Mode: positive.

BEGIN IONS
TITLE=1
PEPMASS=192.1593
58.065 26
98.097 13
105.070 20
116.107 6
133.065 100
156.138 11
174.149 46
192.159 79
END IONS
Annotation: Composition C9H22NO3+; not identified further. Class: Organonitrogen compounds. RT = 59 s.
Peak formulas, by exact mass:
58.065 C3H8N+
98.097 C6H12N+
105.070 C8H9+
116.107 C6H14NO+
156.138 C9H18NO+
174.149 C9H20NO2+
192.159 C9H22NO3+ (precursor)

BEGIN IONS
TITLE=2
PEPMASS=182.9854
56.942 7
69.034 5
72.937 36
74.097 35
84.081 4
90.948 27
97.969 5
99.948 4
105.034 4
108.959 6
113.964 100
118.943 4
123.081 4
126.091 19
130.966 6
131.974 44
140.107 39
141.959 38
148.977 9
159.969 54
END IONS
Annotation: Likely inorganic or metal-containing ion. RT = 51 s

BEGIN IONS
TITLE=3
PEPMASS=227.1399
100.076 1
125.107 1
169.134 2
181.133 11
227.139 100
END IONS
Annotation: Likely formula C11H18N2O3 ([M+H]+, ion C11H19N2O3+). Class: Carboxylic acids and derivatives. RT = 58 s.
Peak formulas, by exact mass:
100.076 C5H10NO+
125.107 C7H13N2+
169.134 C9H17N2O+
181.133 C10H17N2O+
227.139 C11H19N2O3+ (precursor)

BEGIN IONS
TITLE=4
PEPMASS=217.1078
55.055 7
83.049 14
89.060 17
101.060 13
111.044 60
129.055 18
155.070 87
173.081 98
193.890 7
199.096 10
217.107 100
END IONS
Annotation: [M+H]+ of C10H16O5; a weak lead is Lactone G (AA-DEG), O=C1CCCCC(=O)OCCOCCO1 or something close to it. RT = 50 s.
Peak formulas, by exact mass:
55.055 C4H7+
83.049 C5H7O+
89.060 C4H9O2+
101.060 C5H9O2+
111.044 C6H7O2+
129.055 C6H9O3+
155.070 C8H11O3+
173.081 C8H13O4+
199.096 C10H15O4+
217.107 C10H17O5+ (precursor)
Chance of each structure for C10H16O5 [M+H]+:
Lactone G (AA-DEG), O=C1CCCCC(=O)OCCOCCO1, p=0.31
not listed, p=0.69

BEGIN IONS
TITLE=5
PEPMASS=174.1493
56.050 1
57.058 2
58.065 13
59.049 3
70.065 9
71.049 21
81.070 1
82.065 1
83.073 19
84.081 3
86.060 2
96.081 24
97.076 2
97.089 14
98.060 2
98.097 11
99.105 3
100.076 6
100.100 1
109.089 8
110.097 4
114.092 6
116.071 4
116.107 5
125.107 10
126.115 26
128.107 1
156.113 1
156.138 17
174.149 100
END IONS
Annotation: Composition C9H20NO2+; not identified further. This scan alone may not settle the call. RT = 59 s.
Peak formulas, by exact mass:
56.050 C3H6N+
58.065 C3H8N+
59.049 C3H7O+
70.065 C4H8N+
71.049 C4H7O+
81.070 C6H9+
82.065 C5H8N+
84.081 C5H10N+
86.060 C4H8NO+
96.081 C6H10N+
98.097 C6H12N+
100.076 C5H10NO+
110.097 C7H12N+
114.092 C6H12NO+
116.071 C5H10NO2+
116.107 C6H14NO+
128.107 C7H14NO+
156.138 C9H18NO+
174.149 C9H20NO2+ (precursor)
Chance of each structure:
Triisopropanolamine, CC(O)CN(CC(C)O)CC(C)O as [M+H-H2O]+, p=0.17
1-(2,6-dimethylmorpholin-4-yl)propan-2-ol, CC(O)CN1CC(C)OC(C)C1 as [M+H]+, p=0.05
not listed, p=0.78

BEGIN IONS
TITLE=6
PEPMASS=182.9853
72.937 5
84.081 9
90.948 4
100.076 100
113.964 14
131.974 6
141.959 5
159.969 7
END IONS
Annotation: Likely inorganic or metal-containing ion. This scan alone may not settle the call. RT = 57 s

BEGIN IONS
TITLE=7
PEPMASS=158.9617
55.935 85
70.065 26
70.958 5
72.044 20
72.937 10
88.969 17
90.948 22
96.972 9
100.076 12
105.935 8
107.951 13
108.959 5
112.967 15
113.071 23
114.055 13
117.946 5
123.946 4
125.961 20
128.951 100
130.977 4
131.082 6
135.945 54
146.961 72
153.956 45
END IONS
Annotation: Likely inorganic or metal-containing ion. RT = 49 s

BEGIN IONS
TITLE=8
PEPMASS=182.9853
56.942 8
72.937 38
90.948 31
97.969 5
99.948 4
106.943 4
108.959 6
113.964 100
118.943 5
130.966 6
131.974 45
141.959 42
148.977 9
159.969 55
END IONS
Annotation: Likely inorganic or metal-containing ion. RT = 46 s

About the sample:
Organism listed for the study: Cyanobacteria
Acquired on: Q Exactive
Preparation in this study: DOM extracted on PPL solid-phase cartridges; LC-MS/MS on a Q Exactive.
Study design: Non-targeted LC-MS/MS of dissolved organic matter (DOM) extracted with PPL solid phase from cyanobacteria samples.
Material: dissolved organic matter PPL extract
Extract: PPL solid phase extraction
Study: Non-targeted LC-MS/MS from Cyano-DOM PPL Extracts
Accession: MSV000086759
